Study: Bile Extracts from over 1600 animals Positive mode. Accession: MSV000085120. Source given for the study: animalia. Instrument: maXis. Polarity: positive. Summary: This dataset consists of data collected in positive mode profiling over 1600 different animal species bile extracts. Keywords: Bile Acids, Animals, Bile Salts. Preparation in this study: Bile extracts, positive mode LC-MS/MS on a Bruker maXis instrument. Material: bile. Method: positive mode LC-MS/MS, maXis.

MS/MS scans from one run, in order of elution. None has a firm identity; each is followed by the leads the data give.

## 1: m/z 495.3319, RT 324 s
TALL (>20%): 441.2988 [C28H41O4+], 337.2504, 319.2418, 442.3063, 227.1397 [C16H19O+], 213.1622 [C16H21+], 209.1300 [C16H17+]
MEDIUM (5-20%): 184.0729, 199.1467 [C15H19+], 225.1620 [C17H21+]
[M+H]+ of C28H46O7; best candidate, uncertain: CCOC(=O)COC(=O)CCC(C)C1CCC2C3C(O)CC4CC(O)CCC4(C)C3CC(O)C12C. Estimated probability 0.54.
Candidates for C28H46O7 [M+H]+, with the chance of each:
- CCOC(=O)COC(=O)CCC(C)C1CCC2C3C(O)CC4CC(O)CCC4(C)C3CC(O)C12C: 0.54
- CC(CCCOC(=O)CCC(=O)O)C1CCC2C3C(O)CC4CC(O)CCC4(C)C3CC(O)C12C: 0.04
- CCOC(=O)OC1CCC2(C)C(C1)CC(O)C1C2CC(O)C2(C)C(C(C)CCC(=O)OC)CCC12: 0.04
- not listed: 0.38

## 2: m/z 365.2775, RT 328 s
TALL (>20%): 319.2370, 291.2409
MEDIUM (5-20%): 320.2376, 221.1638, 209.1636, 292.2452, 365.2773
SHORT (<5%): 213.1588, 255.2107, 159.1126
Mass differences fit C2H6O to 319.2370. Candidate ion formulas, none certain: C21H37N2O3+, score 0.38. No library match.

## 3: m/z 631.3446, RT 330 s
TALL (>20%): 455.3120, 456.3160
MEDIUM (5-20%): 631.3426 [precursor], 437.2961 [C27H42NaO3+], 497.3067, 199.0185, 457.3239
SHORT (<5%): 486.3241, 498.3280, 457.2846
C33H52NaO10+; most likely C33H52O10 as [M+Na]+. No structure assigned. Class: Steroids and steroid derivatives. Estimated probability 0.82.

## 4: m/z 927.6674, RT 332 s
TALL (>20%): 428.3151 [C27H42NO3+], 429.3184, 446.3328
MEDIUM (5-20%): 486.3252 [C22H48NO10+], 355.2567 [C19H35N2O4+], 339.2650, 383.3248, 321.2619 [C17H37O5+], 464.3413, 462.2572 [C29H36NO4+]
Ion formula probably C54H91N2O10+. Estimated probability 0.84.

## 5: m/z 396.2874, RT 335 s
TALL (>20%): 396.2869, 378.2764 [C26H36NO+]
MEDIUM (5-20%): 379.2792, 350.2845 [C25H36N+], 376.2917, 147.1178 [C11H15+]
SHORT (<5%): 107.0866 [C8H11+], 119.0845 [C9H11+], 378.2114, 394.2828
Ion formula probably C26H38NO2+. Estimated probability 0.53.

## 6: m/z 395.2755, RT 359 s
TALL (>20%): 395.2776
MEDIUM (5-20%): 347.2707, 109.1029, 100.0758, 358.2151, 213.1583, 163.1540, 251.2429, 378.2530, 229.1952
Mass differences fit CH4S to 347.2707. Small ions: 163.1540 C6H19N4O+. No confident formula. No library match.

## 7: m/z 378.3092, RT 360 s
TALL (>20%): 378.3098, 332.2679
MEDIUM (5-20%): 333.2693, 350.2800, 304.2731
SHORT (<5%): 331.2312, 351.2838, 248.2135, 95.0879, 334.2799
Mass differences fit C2H4 to 350.2800, C2H6O to 332.2679. Candidate ion formulas, none certain: C22H40N3O2+, score 0.23. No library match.

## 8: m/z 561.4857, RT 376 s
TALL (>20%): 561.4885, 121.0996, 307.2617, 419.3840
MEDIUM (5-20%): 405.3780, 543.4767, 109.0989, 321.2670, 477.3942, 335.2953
Ion formula probably C36H65O4+. A better scan would help confirm this.

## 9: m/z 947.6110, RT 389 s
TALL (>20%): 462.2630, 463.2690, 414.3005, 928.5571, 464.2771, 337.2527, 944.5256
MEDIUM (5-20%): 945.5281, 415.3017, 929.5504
Ion formula probably C52H87N2O11S+. This ion alone may not settle the call. Estimated probability 0.66.

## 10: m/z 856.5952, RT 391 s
TALL (>20%): 412.2823 [C26H38NO3+], 413.2836, 337.2502 [C24H33O+]
MEDIUM (5-20%): 414.2982 [C26H40NO3+], 355.2633 [C24H35O2+], 430.2899, 447.2811, 319.2338, 371.2961 [C25H39O2+], 338.2531
Tentatively CC(CCC(=O)OC1CCC2(C)C(C1)CC(O)C1C2CC(O)C2(C)C(C(C)CCC(=O)NCC(=O)O)CCC12)C1CCC2C3C(O)CC4CC(O)CCC4(C)C3CC(O)C12C or a related isomer (C50H81NO10, [M+H]+). Class: Steroids and steroid derivatives. Estimated probability 0.52.
Candidates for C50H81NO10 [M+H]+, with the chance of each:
- CC(CCC(=O)OC1CCC2(C)C(C1)CC(O)C1C2CC(O)C2(C)C(C(C)CCC(=O)NCC(=O)O)CCC12)C1CCC2C3C(O)CC4CC(O)CCC4(C)C3CC(O)C12C: 0.40
- CC(CCC(=O)NCC(=O)OC1CCC2(C)C(C1)CC(O)C1C2CC(O)C2(C)C(C(C)CCC(=O)O)CCC12)C1CCC2C3C(O)CC4CC(O)CCC4(C)C3CC(O)C12C: 0.30
- not listed: 0.30

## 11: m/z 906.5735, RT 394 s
TALL (>20%): 462.2636, 337.2508, 463.2639
MEDIUM (5-20%): 464.2739 [C29H38NO4+], 338.2561, 574.3848 [C34H56NO4S+], 319.2438, 575.3743, 464.2502, 816.5235
Ion formula probably C50H84NO11S+. Estimated probability 0.61.
Candidates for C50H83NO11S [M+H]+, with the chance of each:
- CC(CCC(=O)OC1CCC2(C)C(C1)CC(O)C1C2CC(O)C2(C)C(C(C)CCC(=O)NCCS(=O)(=O)O)CCC12)C1CCC2C3C(O)CC4CC(O)CCC4(C)C3CC(O)C12C: 0.40
- CC(CCC(=O)NCCS(=O)(=O)OC1CCC2(C)C(C1)CC(O)C1C2CC(O)C2(C)C(C(C)CCC(=O)O)CCC12)C1CCC2C3C(O)CC4CC(O)CCC4(C)C3CC(O)C12C: 0.07
- not listed: 0.53

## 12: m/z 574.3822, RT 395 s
TALL (>20%): 515.3091 [C25H49NaO7P+], 104.1043, 516.3091 [C24H48NNaO7P+], 572.4700, 369.3318 [C23H45O3+], 146.9793
MEDIUM (5-20%): 140.0685, 517.3168, 370.3406
SHORT (<5%): 164.9912
C28H58NNaO7P+; most likely C28H58NO7P as [M+Na]+. No structure assigned. Estimated probability 0.93.

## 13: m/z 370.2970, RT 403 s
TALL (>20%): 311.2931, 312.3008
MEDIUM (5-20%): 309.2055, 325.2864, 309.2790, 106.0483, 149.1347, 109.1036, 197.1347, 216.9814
Small ions: 106.0483 C3H8NO3+. Candidate ion formulas, none certain: C21H40NO4+, score 0.22. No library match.

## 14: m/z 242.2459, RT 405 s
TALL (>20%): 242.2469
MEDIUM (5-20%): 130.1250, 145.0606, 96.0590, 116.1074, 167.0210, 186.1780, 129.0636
Ion formula probably C15H32NO+. A better scan would help confirm this.

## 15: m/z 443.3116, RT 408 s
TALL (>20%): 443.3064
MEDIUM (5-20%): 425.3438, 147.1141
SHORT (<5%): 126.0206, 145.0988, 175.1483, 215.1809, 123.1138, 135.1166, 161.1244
Small ions: 135.1166 C10H15+. No confident formula. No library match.

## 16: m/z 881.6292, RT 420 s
TALL (>20%): 414.2989 [C26H40NO3+], 415.3044
MEDIUM (5-20%): 339.2648, 432.3083 [C26H42NO4+], 184.0704, 416.2994 [C22H42NO6+]
SHORT (<5%): 321.2571 [C24H33+], 845.6110, 433.3116, 863.6197
C52H85N2O9+; most likely C52H84N2O9 as [M+H]+. No structure assigned. Estimated probability 0.84.
Candidates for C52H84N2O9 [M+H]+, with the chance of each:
- CC(CCC(=O)NCC(=O)OC1CCC2(C)C(C1)CC(O)C1C2CCC2(C)C(C(C)CCC(=O)NCC(=O)O)CCC12)C1CCC2C3C(O)CC4CC(O)CCC4(C)C3CCC12C: 0.60
- CC(CCC(=O)NCC(=O)O)C1CCC2C3C(O)CC4CC(OC(=O)CNC(=O)CCC(C)C5CCC6C7CCC8CC(O)CCC8(C)C7CC(O)C56C)CCC4(C)C3CCC12C: 0.10
- CC(CCC(=O)NCC(=O)OC1CCC2(C)C(CCC3C2CC(O)C2(C)C(C(C)CCC(=O)NCC(=O)O)CCC32)C1)C1CCC2C3CCC4CC(O)CCC4(C)C3CC(O)C12C: 0.03
- not listed: 0.27

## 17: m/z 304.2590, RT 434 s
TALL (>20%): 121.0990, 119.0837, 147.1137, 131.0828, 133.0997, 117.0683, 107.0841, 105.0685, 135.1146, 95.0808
Ion formula probably C18H35NNaO+. This ion alone may not settle the call. Estimated probability 0.79.

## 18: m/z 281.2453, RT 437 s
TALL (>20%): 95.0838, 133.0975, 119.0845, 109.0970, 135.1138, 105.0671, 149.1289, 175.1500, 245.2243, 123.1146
The ion is C18H33O2+. A better scan would help confirm this. Some main peaks are unassigned, so the spectrum may be mixed.

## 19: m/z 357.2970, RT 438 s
TALL (>20%): 177.1262 [C12H17O+], 109.1000 [C8H13+], 135.1145 [C10H15+], 149.1282, 95.0822
MEDIUM (5-20%): 107.0844 [C8H11+], 247.2375, 121.0620, 265.2414, 151.1474 [C11H19+]
Ion formula probably C21H41O4+. Estimated probability 0.80.

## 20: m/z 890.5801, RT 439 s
TALL (>20%): 464.2810, 465.2860, 355.2645
MEDIUM (5-20%): 466.2855, 337.2500 [C24H33O+], 339.2664, 818.5394 [C50H76NO6S+], 836.5470 [C50H78NO7S+], 356.2627 [C20H38NO2S+], 373.2745
C50H84NO10S+; most likely C50H83NO10S as [M+H]+. No structure assigned. Estimated probability 0.78.
Candidates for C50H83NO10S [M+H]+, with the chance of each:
- CC(CCC(=O)NCCS(=O)(=O)O)C1CCC2C3C(O)CC4CC(OC(=O)CCC(C)C5CCC6C7C(O)CC8CC(O)CCC8(C)C7CC(O)C56C)CCC4(C)C3CCC12C: 0.22
- CC(CCC(=O)NCCS(=O)(=O)O)C1CCC2C3CCC4CC(OC(=O)CCC(C)C5CCC6C7C(O)CC8CC(O)CCC8(C)C7CC(O)C56C)CCC4(C)C3CC(O)C12C (in silico): 0.04
- not listed: 0.74

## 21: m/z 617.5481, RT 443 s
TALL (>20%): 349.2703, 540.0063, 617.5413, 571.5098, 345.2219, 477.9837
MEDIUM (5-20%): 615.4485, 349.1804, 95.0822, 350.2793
Mass differences fit C2H6O to 571.5098. No confident formula. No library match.

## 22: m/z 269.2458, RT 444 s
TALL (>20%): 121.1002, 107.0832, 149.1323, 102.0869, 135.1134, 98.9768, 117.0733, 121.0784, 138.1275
Ion formula probably C17H33O2+. Some main peaks are unassigned, so the spectrum may be mixed.

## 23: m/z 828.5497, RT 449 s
TALL (>20%): 184.0719, 146.9810 [C2H5NaO4P+], 645.4887
MEDIUM (5-20%): 769.4815 [C43H71NaO8P+], 646.4845, 828.5557 [precursor], 647.4923, 770.4833
SHORT (<5%): 771.4703, 623.5079
Ion formula probably C46H80NNaO8P+. Class: Glycerophospholipids. Estimated probability 0.89.

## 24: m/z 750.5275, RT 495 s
TALL (>20%): 750.5312 [precursor], 470.2823 [C21H45NO8P+], 184.0703 [C5H15NO4P+], 468.2743
MEDIUM (5-20%): 469.2777, 471.2761, 185.0821, 470.1951, 413.2521 [C22H37O7+], 146.9788
Ion formula probably C39H77NO10P+. A better scan would help confirm this. Estimated probability 0.75.

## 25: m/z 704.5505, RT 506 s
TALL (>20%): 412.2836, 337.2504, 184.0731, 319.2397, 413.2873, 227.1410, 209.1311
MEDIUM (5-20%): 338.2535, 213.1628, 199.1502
Candidate ion formulas, none certain: C42H74NO7+, score 0.12. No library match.

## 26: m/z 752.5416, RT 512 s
TALL (>20%): 470.2852, 752.5420 [precursor], 471.2897
MEDIUM (5-20%): 184.0724 [C10H11NNaO+], 472.2870, 470.1847
SHORT (<5%): 452.2775, 395.2552, 453.2655, 677.5269
C44H75NNaO7+; most likely C44H75NO7 as [M+Na]+. No structure assigned. Estimated probability 0.84.
Candidates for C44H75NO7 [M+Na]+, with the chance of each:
- CCCCCCCCC=CCCCCCCCC(=O)OC1CCC2(C)C(C1)CC(O)C1C2CC(O)C2(C)C(C(C)CCC(=O)NCC(=O)O)CCC12 (in silico): 0.14
- CCCCCCCCC=CCCCCCCCC(=O)OC1CC2CC(O)CCC2(C)C2CC(O)C3(C)C(C(C)CCC(=O)NCC(=O)O)CCC3C12 (in silico): 0.05
- not listed: 0.81

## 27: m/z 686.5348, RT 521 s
TALL (>20%): 414.2941, 339.2650 [C24H35O+], 321.2552 [C24H33+], 415.3055 [C23H43O6+], 184.0738 [C12H10NO+], 215.1760 [C16H23+]
MEDIUM (5-20%): 229.1569 [C16H21O+], 203.1774 [C15H23+], 158.0816 [C7H12NO3+], 340.2637 [C23H34NO+]
C42H72NO6+; most likely C42H71NO6 as [M+H]+. No structure assigned. Estimated probability 0.85.
Candidates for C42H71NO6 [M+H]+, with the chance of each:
- CCCCCCC=CCCCCCCCC(=O)OC1CCC2(C)C(CCC3C2CC(O)C2(C)C(C(C)CCC(=O)NCC(=O)O)CCC32)C1: 0.48
- CCCCCCC=CCCCCCCCC(=O)OC1CCC2(C)C(C1)CC(O)C1C2CCC2(C)C(C(C)CCC(=O)NCC(=O)O)CCC12 (in silico): 0.04
- not listed: 0.48

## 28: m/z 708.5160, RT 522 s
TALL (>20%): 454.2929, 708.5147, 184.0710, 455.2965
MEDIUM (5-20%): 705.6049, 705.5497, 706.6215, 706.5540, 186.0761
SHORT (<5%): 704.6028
Candidate ion formulas, none certain: C37H75NO9P+, score 0.16. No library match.

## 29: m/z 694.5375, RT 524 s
TALL (>20%): 412.2795 [C26H38NO3+], 694.5291 [precursor], 415.2808 [C26H39O4+], 413.2808
MEDIUM (5-20%): 433.2996, 414.2701, 184.0811, 226.9470, 430.2912 [C26H40NO4+], 692.4380
Ion formula probably C44H72NO5+. This ion alone may not settle the call. Estimated probability 0.66.

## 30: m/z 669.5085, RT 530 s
TALL (>20%): 413.2650 [C24H38NaO4+], 669.5078 [precursor], 414.2698
MEDIUM (5-20%): 431.2755, 311.2931 [C20H39O2+], 415.2753
SHORT (<5%): 667.4991, 200.9484, 666.4810, 432.2827
Tentatively CCCCCCCCCCCCCCCC(=O)OC1CCC2(C)C(C1)CC(O)C1C2CC(O)C2(C)C(C(C)CCC(=O)O)CCC12 or a related isomer (C40H70O6, [M+Na]+). Estimated probability 0.51.
Candidates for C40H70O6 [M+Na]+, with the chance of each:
- CCCCCCCCCCCCCCCC(=O)OC1CCC2(C)C(C1)CC(O)C1C2CC(O)C2(C)C(C(C)CCC(=O)O)CCC12: 0.41
- not listed: 0.59

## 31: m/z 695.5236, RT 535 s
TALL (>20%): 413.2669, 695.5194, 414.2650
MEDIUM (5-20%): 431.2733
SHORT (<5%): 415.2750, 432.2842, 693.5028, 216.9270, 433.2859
Likely CCCCCCCCC=CCCCCCCCC(=O)OC1CCC2(C)C(C1)CC(O)C1C2CC(O)C2(C)C(C(C)CCC(=O)O)CCC12 or a close isomer (C42H72O6, [M+Na]+). Estimated probability 0.83.
Candidates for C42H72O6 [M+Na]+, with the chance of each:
- CCCCCCCCC=CCCCCCCCC(=O)OC1CCC2(C)C(C1)CC(O)C1C2CC(O)C2(C)C(C(C)CCC(=O)O)CCC12: 0.47
- not listed: 0.53

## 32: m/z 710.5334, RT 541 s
TALL (>20%): 454.2919 [C26H41NNaO4+], 710.5320 [precursor], 455.2962
SHORT (<5%): 456.2983, 436.2873, 414.3002
C42H73NNaO6+; most likely C42H73NO6 as [M+Na]+. No structure assigned. Class: Steroids and steroid derivatives. A better scan would help confirm this. Estimated probability 0.86.
Candidates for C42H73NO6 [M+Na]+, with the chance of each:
- CCCCCCCCCCCCCCCC(=O)OC1CCC2(C)C(CCC3C2CC(O)C2(C)C(C(C)CCC(=O)NCC(=O)O)CCC32)C1: 0.29
- CCCCCCCCCCCCCCCC(=O)OC1CCC2(C)C(C1)CC(O)C1C2CCC2(C)C(C(C)CCC(=O)NCC(=O)O)CCC12 (in silico): 0.08
- CCCCCCCCCCCCCCCC(=O)OC1CC2CC(O)CCC2(C)C2CCC3(C)C(C(C)CCC(=O)NCC(=O)O)CCC3C12 (in silico): 0.03
- not listed: 0.60

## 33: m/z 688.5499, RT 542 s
TALL (>20%): 414.2978 [C26H40NO3+], 339.2673 [C24H35O+], 415.3016, 321.2563 [C24H33+], 215.1812
MEDIUM (5-20%): 340.2701, 229.1592 [C16H21O+], 158.0797 [C7H12NO3+], 211.1494 [C16H19+], 201.1632 [C15H21+]
Tentatively CCCCCCCCCCCCCCCC(=O)OC1CCC2(C)C(CCC3C2CC(O)C2(C)C(C(C)CCC(=O)NCC(=O)O)CCC32)C1 or a related isomer (C42H73NO6, [M+H]+). Class: Steroids and steroid derivatives. Estimated probability 0.59.
Candidates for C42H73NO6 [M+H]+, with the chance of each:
- CCCCCCCCCCCCCCCC(=O)OC1CCC2(C)C(CCC3C2CC(O)C2(C)C(C(C)CCC(=O)NCC(=O)O)CCC32)C1: 0.59
- CCCCCCCCCCCCCCCC(=O)OC1CC2C(CCC3CC(O)CCC32C)C2CCC(C(C)CCC(=O)NCC(=O)O)C12C (in silico): 0.03
- not listed: 0.38

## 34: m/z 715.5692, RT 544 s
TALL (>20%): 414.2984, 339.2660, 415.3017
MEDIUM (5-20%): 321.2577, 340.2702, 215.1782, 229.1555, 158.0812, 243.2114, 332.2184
C44H76NO6+; most likely C44H75NO6 as [M+H]+. No structure assigned. The selected precursor is its M+1 isotope peak. Estimated probability 0.81.
